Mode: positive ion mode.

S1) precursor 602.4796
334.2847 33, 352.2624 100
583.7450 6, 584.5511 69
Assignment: Tentative composition C34H68NO5S+. A better scan would help confirm this. Elutes at 873 s.

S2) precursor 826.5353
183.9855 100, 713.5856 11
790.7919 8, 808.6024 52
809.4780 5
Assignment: Tentative composition C48H77NO8P+. A better scan would help confirm this. Some main peaks are unassigned, so the spectrum may be mixed. Elutes at 867 s.

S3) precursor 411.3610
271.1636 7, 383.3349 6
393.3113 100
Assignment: Tentative composition C29H47O+. A better scan would help confirm this. Some main peaks are unassigned, so the spectrum may be mixed. Elutes at 879 s.

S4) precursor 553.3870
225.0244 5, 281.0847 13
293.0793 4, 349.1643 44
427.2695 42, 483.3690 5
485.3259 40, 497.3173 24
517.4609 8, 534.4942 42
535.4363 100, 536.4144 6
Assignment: Tentative composition C35H53O5+. A better scan would help confirm this. Some main peaks are unassigned, so the spectrum may be mixed. Elutes at 869 s.

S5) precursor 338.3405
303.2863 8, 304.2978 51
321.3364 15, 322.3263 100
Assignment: Tentative composition C22H44NO+. Some main peaks are unassigned, so the spectrum may be mixed. Elutes at 869 s.

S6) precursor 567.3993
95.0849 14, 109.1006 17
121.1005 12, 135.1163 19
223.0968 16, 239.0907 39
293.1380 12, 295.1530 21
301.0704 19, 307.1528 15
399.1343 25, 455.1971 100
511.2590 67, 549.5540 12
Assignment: Fragments with one fitting formula: 135.1163 C10H15+, 121.1005 C9H13+, 109.1006 C8H13+, 95.0849 C7H11+. Formula: undetermined. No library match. Elutes at 880 s.

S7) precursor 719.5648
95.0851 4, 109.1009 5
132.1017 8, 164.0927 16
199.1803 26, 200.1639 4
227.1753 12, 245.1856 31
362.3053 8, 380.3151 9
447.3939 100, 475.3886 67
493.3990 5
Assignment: Fragments with one fitting formula: 164.0927 C7H10N5+, 132.1017 C6H14NO2+. Ranked ion formulas (unconfirmed): C41H75N4O6+ (91% of fragment height); C39H80N2O7P+ (91% of fragment height). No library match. Elutes at 876 s.

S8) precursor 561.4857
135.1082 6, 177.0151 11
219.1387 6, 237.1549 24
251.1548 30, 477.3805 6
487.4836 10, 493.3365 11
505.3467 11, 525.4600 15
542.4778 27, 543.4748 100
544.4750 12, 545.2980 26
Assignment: Tentative composition C36H65O4+. Elutes at 880 s.

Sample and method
Source given for the study: soil microbial community
Instrument: LTQ Orbitrap Velos Pro
Study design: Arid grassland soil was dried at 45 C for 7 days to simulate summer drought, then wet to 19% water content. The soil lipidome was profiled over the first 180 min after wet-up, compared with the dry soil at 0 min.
Sample: time: 90 min after wet-up; treatment: rewetting with water to 19% gravimetric water; material: arid grassland soil; method: LC-MS/MS positive mode, reversed-phase lipidomics
Dataset: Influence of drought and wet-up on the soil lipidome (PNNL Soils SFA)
